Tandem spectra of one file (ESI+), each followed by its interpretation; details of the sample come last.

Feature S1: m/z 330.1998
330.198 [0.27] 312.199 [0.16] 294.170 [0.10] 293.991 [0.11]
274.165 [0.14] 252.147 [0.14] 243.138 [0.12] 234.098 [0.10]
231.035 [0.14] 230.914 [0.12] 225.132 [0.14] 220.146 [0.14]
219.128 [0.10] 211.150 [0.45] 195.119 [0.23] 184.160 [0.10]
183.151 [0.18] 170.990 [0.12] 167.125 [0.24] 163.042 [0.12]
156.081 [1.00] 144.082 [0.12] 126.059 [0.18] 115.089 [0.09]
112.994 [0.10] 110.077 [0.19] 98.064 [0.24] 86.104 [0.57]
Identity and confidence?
By mass alone: 156.081 C11H10N+, 144.082 C10H10N+. Retention 1.9 min.

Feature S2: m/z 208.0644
208.066 [0.17][precursor] 190.054 [0.24][C7H12NO3S+ (loss of H2O)] 163.061 [0.06] 162.059 [1.00][C6H12NO2S+ (loss of CH2O2)]
144.048 [0.05][C6H10NOS+ (loss of CH2O2 + H2O)] 134.066 [0.05]
What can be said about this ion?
C7H14NO4S+; most likely C7H13NO4S as [M+H]+. No structure assigned. Likely class: Carboxylic acids and derivatives. A better scan would help confirm this. Retention 1.6 min.

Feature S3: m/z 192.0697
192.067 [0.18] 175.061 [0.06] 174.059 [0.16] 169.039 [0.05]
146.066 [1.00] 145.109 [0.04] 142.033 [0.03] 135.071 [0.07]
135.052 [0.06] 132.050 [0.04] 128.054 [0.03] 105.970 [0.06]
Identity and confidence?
Ion formula probably C7H14NO3S+. A better scan would help confirm this. Retention 2.2 min.

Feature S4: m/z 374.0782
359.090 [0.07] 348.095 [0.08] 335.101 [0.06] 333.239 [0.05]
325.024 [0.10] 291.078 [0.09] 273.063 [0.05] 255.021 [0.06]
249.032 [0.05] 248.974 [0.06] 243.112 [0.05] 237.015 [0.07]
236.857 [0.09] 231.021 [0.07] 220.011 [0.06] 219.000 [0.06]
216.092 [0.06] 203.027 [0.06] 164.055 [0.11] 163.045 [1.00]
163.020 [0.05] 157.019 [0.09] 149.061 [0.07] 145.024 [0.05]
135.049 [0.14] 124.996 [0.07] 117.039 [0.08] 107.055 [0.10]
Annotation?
Formula candidates: C15H15F3N3O3S+ 0.90. The first would be C15H14F3N3O3S as [M+H]+. Under C15H15F3N3O3S+: peaks explained: 325.024 C14H8F3N2O2S+, 273.063 C15H8F3N2+, 255.021 C11H6F3N2S+, 216.092 C12H11FN3+, 164.055 C6H11FNOS+, 149.061 C6H10FO3+, 124.996 C2F3N2O+. Retention 1.9 min.

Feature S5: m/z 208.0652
208.065 [0.16][precursor] 190.050 [0.15] 187.084 [0.03] 184.969 [0.10]
174.991 [0.04] 167.920 [0.04] 165.987 [0.03] 163.062 [0.14]
162.059 [1.00][C6H12NO2S+ (loss of CH2O2)] 162.029 [0.03] 150.067 [0.04] 146.002 [0.03]
144.048 [0.10][C6H10NOS+ (loss of CH2O2 + H2O)] 117.065 [0.03] 116.056 [0.05] 116.008 [0.03]
98.000 [0.03]
Best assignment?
C7H14NO4S+; most likely C7H13NO4S as [M+H]+. No structure assigned. A better scan would help confirm this. Retention 1.6 min.

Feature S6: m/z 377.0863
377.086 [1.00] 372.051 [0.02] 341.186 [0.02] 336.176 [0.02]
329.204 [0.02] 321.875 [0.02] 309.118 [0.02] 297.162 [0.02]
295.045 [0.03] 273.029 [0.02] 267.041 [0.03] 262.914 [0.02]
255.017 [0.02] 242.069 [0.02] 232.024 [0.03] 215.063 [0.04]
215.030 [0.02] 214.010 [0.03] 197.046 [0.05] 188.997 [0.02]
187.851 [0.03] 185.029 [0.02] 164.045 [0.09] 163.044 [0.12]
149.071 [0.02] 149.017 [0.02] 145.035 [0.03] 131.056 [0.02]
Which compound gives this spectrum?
Composition C16H18NaO9+; not identified further. Another ion of the same compound would help confirm this. Retention 1.9 min.

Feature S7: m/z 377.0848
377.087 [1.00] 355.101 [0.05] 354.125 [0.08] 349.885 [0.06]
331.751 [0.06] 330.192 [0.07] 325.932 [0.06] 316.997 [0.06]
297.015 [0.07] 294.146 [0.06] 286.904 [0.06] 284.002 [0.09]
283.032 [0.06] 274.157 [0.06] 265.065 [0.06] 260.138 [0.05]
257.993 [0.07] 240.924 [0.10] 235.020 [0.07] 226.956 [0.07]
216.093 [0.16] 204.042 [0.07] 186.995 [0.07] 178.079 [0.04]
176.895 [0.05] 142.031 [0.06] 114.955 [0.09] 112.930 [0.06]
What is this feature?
Ion formula probably C16H18NaO9+. A better scan would help confirm this. Retention 1.9 min.

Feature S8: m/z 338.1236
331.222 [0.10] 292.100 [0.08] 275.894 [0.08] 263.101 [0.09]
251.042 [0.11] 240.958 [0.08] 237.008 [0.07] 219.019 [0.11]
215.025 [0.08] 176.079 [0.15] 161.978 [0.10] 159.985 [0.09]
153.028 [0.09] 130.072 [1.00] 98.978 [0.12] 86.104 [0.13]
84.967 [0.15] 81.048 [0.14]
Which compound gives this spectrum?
Ion formula probably C16H20NO7+. A better scan would help confirm this. Retention 1.7 min.

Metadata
Organism or sample type: Homo sapiens
MS platform: impact
Preparation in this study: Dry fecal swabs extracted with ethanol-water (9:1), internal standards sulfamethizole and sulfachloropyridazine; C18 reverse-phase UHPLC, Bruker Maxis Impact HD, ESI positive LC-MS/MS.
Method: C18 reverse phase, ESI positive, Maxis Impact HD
Extract: ethanol-water (9:1)
Material: feces
Clinical group: healthy
Time: day 18
Project: Malawi Legume Study
